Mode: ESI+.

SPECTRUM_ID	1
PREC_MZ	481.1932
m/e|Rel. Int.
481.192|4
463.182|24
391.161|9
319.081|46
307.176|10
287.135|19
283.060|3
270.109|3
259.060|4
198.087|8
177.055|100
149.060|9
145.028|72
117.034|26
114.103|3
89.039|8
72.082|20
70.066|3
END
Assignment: Small ions: 89.039 C7H5+. Candidate ion formulas, none certain: C21H29N4O9+ (score 0.50, explains 89%). Collision energy 27.5.

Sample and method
Organism listed for the study: Albizia julibrissin
Mass spectrometer: Q Exactive
Project: Reference metabolome of Albizia julibrissin, several tissues, redundant spectra removed
